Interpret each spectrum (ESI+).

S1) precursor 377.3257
57.0705 = 99 = C4H9+
69.0705 = 5 = C5H9+
71.0861 = 87 = C5H11+
73.0653 = 3
74.0971 = 3
83.0860 = 2
85.1016 = 40 = C6H13+
89.0601 = 100
99.1171 = 4
107.0704 = 6 = C4H11O3+
113.1325 = 5 = C8H17+
133.0858 = 29
151.0968 = 5 = C6H15O4+
177.1116 = 4
195.1224 = 15 = C8H19O5+
Interpretation: Tentatively 2-[2-[2-(2-tridecoxyethoxy)ethoxy]ethoxy]ethanol, CCCCCCCCCCCCCOCCOCCOCCOCCO or a related isomer (C21H44O5, [M+H]+). Class: Organooxygen compounds. (p = 0.58). Eluted at 5.7 min.
Ranked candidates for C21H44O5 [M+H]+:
  2-[2-[2-(2-tridecoxyethoxy)ethoxy]ethoxy]ethanol, CCCCCCCCCCCCCOCCOCCOCCOCCO: 58%
  none of these: 42%

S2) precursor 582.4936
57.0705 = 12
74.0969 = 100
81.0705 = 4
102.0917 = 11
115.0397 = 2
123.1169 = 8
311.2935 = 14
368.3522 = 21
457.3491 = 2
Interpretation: By mass alone: 123.1169 C9H15+, 102.0917 C5H12NO+, 74.0969 C4H12N+. Eluted at 5.7 min.

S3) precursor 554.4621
57.0704 = 38 = C4H9+
71.0860 = 39 = C5H11+
72.0891 = 3
73.0650 = 6 = C4H9O+
85.1016 = 24 = C6H13+
89.0601 = 100
90.0633 = 10
99.1168 = 5 = C7H15+
107.0705 = 4
117.0911 = 5 = C6H13O2+
133.0856 = 38
147.9979 = 3
177.1117 = 10
210.7997 = 3
221.1843 = 10
303.3269 = 3
438.7281 = 3
Interpretation: Tentatively CCCCCCCCCCCCCCCOCCOCCOCCOCCOCCOCCOCCO or a related isomer (C29H60O8, [M+NH4]+). Class: Organooxygen compounds. (p = 0.63). Eluted at 5.7 min.
Ranked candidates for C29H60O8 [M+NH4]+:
  CCCCCCCCCCCCCCCOCCOCCOCCOCCOCCOCCOCCO: 63%
  none of these: 37%

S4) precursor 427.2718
57.0705 = 39 = C4H9+
69.0702 = 4
71.0860 = 32 = C5H11+
81.0704 = 4
83.0857 = 2
85.1015 = 21 = C6H13+
89.0600 = 100 = C4H9O2+
95.0857 = 4 = C7H11+
97.1012 = 3
107.0706 = 6 = C4H11O3+
109.1011 = 5 = C8H13+
122.1479 = 2
133.0856 = 18 = C6H13O3+
142.9383 = 57
151.0962 = 37 = C6H15O4+
224.7400 = 2
224.7626 = 2
324.3256 = 93
324.3694 = 4
347.2526 = 5
Interpretation: Likely 2-[2-(2-tetradecoxyethoxy)ethoxy]ethyl hydrogen sulfate, CCCCCCCCCCCCCCOCCOCCOCCOS(=O)(=O)O or a close isomer (C20H42O7S, [M+H]+). Class: Organic sulfuric acids and derivatives. (p = 0.74). Eluted at 5.7 min.
Ranked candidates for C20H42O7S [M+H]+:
  2-[2-(2-tetradecoxyethoxy)ethoxy]ethyl hydrogen sulfate, CCCCCCCCCCCCCCOCCOCCOCCOS(=O)(=O)O: 74%
  none of these: 26%

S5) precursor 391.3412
57.0705 = 37 = C4H9+
69.0705 = 3
71.0861 = 35 = C5H11+
73.0653 = 5 = C4H9O+
83.0860 = 3
85.1016 = 20 = C6H13+
89.0601 = 100
97.1014 = 3
107.0705 = 6 = C4H11O3+
133.0859 = 25
151.0967 = 4
177.1122 = 3
195.1224 = 7 = C8H19O5+
Interpretation: Tentatively 2-[2-[2-(2-tetradecoxyethoxy)ethoxy]ethoxy]ethanol, CCCCCCCCCCCCCCOCCOCCOCCOCCO or a related isomer (C22H46O5, [M+H]+). Class: Organooxygen compounds. (p = 0.65). Eluted at 5.7 min.
Ranked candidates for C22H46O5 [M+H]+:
  2-[2-[2-(2-tetradecoxyethoxy)ethoxy]ethoxy]ethanol, CCCCCCCCCCCCCCOCCOCCOCCOCCO: 65%
  none of these: 35%

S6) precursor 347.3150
57.0705 = 40 = C4H9+
69.0704 = 2
71.0861 = 35 = C5H11+
73.0653 = 2
83.0859 = 2
85.1016 = 20 = C6H13+
89.0601 = 100
107.0705 = 5 = C4H11O3+
133.0859 = 10
151.0963 = 11 = C6H15O4+
Interpretation: Likely 2-[2-(2-tetradecoxyethoxy)ethoxy]ethanol, CCCCCCCCCCCCCCOCCOCCOCCO or a close isomer (C20H42O4, [M+H]+). Class: Organooxygen compounds. (p = 0.71). Eluted at 5.8 min.
Ranked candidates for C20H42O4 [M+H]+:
  2-[2-(2-tetradecoxyethoxy)ethoxy]ethanol, CCCCCCCCCCCCCCOCCOCCOCCO: 71%
  none of these: 29%

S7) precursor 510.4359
57.0705 = 37 = C4H9+
58.0738 = 3
69.0704 = 3
71.0860 = 35 = C5H11+
72.0892 = 3
73.0653 = 5 = C4H9O+
74.0970 = 3
85.1016 = 23 = C6H13+
87.0444 = 3
89.0601 = 100
90.0635 = 5
99.1168 = 4
107.0704 = 3
111.1170 = 2
113.1327 = 3
117.0909 = 3
133.0859 = 46
134.0890 = 3
177.1124 = 12
183.2113 = 2
195.1217 = 3
218.0978 = 5
218.1239 = 3
239.1490 = 2
283.1764 = 8
465.3760 = 4
Interpretation: Tentatively CCCCCCCCCCCCCCCOCCOCCOCCOCCOCCOCCO or a related isomer (C27H56O7, [M+NH4]+). Class: Organooxygen compounds. (p = 0.63). Eluted at 5.8 min.
Ranked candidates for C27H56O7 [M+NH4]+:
  CCCCCCCCCCCCCCCOCCOCCOCCOCCOCCOCCO: 63%
  none of these: 37%

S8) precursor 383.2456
57.0705 = 27 = C4H9+
71.0861 = 21 = C5H11+
85.1016 = 10 = C6H13+
89.0601 = 51 = C4H9O2+
107.0705 = 100 = C4H11O3+
133.0648 = 2
Interpretation: Tentatively 2-(2-tetradecoxyethoxy)ethyl hydrogen sulfate, CCCCCCCCCCCCCCOCCOCCOS(=O)(=O)O or a related isomer (C18H38O6S, [M+H]+). Class: Organic sulfuric acids and derivatives. (p = 0.66). Eluted at 5.8 min.
Ranked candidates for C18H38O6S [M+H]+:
  2-(2-tetradecoxyethoxy)ethyl hydrogen sulfate, CCCCCCCCCCCCCCOCCOCCOS(=O)(=O)O: 66%
  none of these: 34%

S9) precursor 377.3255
57.0705 = 59 = C4H9+
69.0704 = 4
71.0860 = 53 = C5H11+
73.0652 = 3
85.1016 = 29 = C6H13+
89.0601 = 100
99.1171 = 3
107.0705 = 6 = C4H11O3+
133.0858 = 28
151.0963 = 4 = C6H15O4+
177.1119 = 4
195.1223 = 11 = C8H19O5+
Interpretation: Tentatively 2-[2-[2-(2-tridecoxyethoxy)ethoxy]ethoxy]ethanol, CCCCCCCCCCCCCOCCOCCOCCOCCO or a related isomer (C21H44O5, [M+H]+). Class: Organooxygen compounds. (p = 0.58). Eluted at 5.8 min.
Ranked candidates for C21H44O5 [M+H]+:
  2-[2-[2-(2-tridecoxyethoxy)ethoxy]ethoxy]ethanol, CCCCCCCCCCCCCOCCOCCOCCOCCO: 58%
  none of these: 42%

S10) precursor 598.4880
57.0704 = 21 = C4H9+
68.9794 = 5
71.0862 = 24 = C5H11+
73.0652 = 6 = C4H9O+
74.0968 = 10
85.1015 = 22 = C6H13+
89.0601 = 100
117.0908 = 5 = C6H13O2+
133.0860 = 45
177.1115 = 12
299.8045 = 6
303.3509 = 6
315.3904 = 7
Interpretation: Tentatively CCCCCCCCCCCCCCCOCCOCCOCCOCCOCCOCCOCCOCCO or a related isomer (C31H64O9, [M+NH4]+). Class: Organooxygen compounds. (p = 0.51). Eluted at 5.8 min.
Ranked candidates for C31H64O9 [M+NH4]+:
  CCCCCCCCCCCCCCCOCCOCCOCCOCCOCCOCCOCCOCCO: 51%
  CC(C)CCCC(C)CCCC(C)CCOCCOCCOCCOCCOCCOCCOCCOCCO: 4%
  CC(C)(C)OCCCCCCCCCCCCCOCCOCCOCCOCCOCCOCCOCCO: 3%
  none of these: 42%

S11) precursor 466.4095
57.0705 = 41 = C4H9+
58.0738 = 5
69.0704 = 4 = C5H9+
71.0861 = 38 = C5H11+
72.0893 = 6
73.0653 = 5 = C4H9O+
74.0969 = 3
85.1016 = 19 = C6H13+
86.1049 = 4
87.0445 = 3
89.0601 = 100
90.0634 = 14
99.1169 = 2
107.0704 = 2
117.0915 = 2
133.0859 = 34
134.0891 = 7
177.1119 = 6
239.1486 = 6 = C10H23O6+
Interpretation: Tentatively CCCCCCCCCCCCCCCOCCOCCOCCOCCOCCO or a related isomer (C25H52O6, [M+NH4]+). Class: Organooxygen compounds. (p = 0.56). Eluted at 5.8 min.
Ranked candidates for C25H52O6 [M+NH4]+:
  CCCCCCCCCCCCCCCOCCOCCOCCOCCOCCO: 56%
  none of these: 44%

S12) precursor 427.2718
55.0550 = 2
57.0705 = 32 = C4H9+
69.0703 = 5 = C5H9+
71.0861 = 36 = C5H11+
81.0700 = 3
83.0859 = 4
85.1017 = 19 = C6H13+
89.0601 = 100 = C4H9O2+
95.0857 = 2
107.0701 = 6 = C4H11O3+
109.1011 = 3
133.0862 = 15 = C6H13O3+
142.9385 = 24
151.0964 = 30 = C6H15O4+
261.2016 = 2
303.3353 = 4
324.3255 = 36
347.2534 = 4
Interpretation: Likely 2-[2-(2-tetradecoxyethoxy)ethoxy]ethyl hydrogen sulfate, CCCCCCCCCCCCCCOCCOCCOCCOS(=O)(=O)O or a close isomer (C20H42O7S, [M+H]+). Class: Organic sulfuric acids and derivatives. (p = 0.74). Eluted at 5.8 min.
Ranked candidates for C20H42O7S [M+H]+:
  2-[2-(2-tetradecoxyethoxy)ethoxy]ethyl hydrogen sulfate, CCCCCCCCCCCCCCOCCOCCOCCOS(=O)(=O)O: 74%
  none of these: 26%

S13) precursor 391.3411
57.0705 = 40 = C4H9+
69.0705 = 3
71.0861 = 35 = C5H11+
73.0653 = 4 = C4H9O+
83.0859 = 3
85.1016 = 23 = C6H13+
89.0601 = 100
97.1015 = 3
107.0705 = 7 = C4H11O3+
133.0858 = 24
151.0965 = 3
177.1117 = 3
195.1225 = 6 = C8H19O5+
Interpretation: Tentatively 2-[2-[2-(2-tetradecoxyethoxy)ethoxy]ethoxy]ethanol, CCCCCCCCCCCCCCOCCOCCOCCOCCO or a related isomer (C22H46O5, [M+H]+). Class: Organooxygen compounds. (p = 0.65). Eluted at 5.8 min.
Ranked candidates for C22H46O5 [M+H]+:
  2-[2-[2-(2-tetradecoxyethoxy)ethoxy]ethoxy]ethanol, CCCCCCCCCCCCCCOCCOCCOCCOCCO: 65%
  none of these: 35%

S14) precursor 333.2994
57.0705 = 53 = C4H9+
58.0657 = 4
71.0860 = 45 = C5H11+
85.1016 = 22 = C6H13+
89.0601 = 100
91.0546 = 9 = C7H7+
92.0579 = 4
107.0704 = 4 = C4H11O3+
133.0859 = 9
151.0963 = 14 = C6H15O4+
241.2714 = 3
Interpretation: Tentatively 2-[2-(2-tridecoxyethoxy)ethoxy]ethanol, CCCCCCCCCCCCCOCCOCCOCCO or a related isomer (C19H40O4, [M+H]+). Class: Organooxygen compounds. (p = 0.57). Eluted at 5.8 min.
Ranked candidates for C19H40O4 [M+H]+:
  2-[2-(2-tridecoxyethoxy)ethoxy]ethanol, CCCCCCCCCCCCCOCCOCCOCCO: 57%
  2-[2-[2-(11-methyldodecoxy)ethoxy]ethoxy]ethanol, CC(C)CCCCCCCCCCOCCOCCOCCO: 6%
  none of these: 37%

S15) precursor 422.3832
57.0705 = 32 = C4H9+
58.0739 = 6
69.0700 = 3
71.0860 = 30 = C5H11+
72.0893 = 6
73.0654 = 4
74.0969 = 5
85.1016 = 17 = C6H13+
86.1048 = 4
87.0442 = 2
89.0601 = 100
90.0634 = 15
107.0701 = 4
133.0859 = 31
134.0891 = 5
151.0960 = 3
177.1108 = 4
195.1224 = 13 = C8H19O5+
377.3246 = 3
Interpretation: Tentatively 2-[2-[2-(2-pentadecoxyethoxy)ethoxy]ethoxy]ethanol, CCCCCCCCCCCCCCCOCCOCCOCCOCCO or a related isomer (C23H48O5, [M+NH4]+). Class: Organooxygen compounds. (p = 0.60). Eluted at 5.8 min.
Ranked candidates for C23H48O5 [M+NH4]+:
  2-[2-[2-(2-pentadecoxyethoxy)ethoxy]ethoxy]ethanol, CCCCCCCCCCCCCCCOCCOCCOCCOCCO: 60%
  none of these: 40%

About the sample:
Organism: Streptomyces sp.
Instrument: Q Exactive HF
Study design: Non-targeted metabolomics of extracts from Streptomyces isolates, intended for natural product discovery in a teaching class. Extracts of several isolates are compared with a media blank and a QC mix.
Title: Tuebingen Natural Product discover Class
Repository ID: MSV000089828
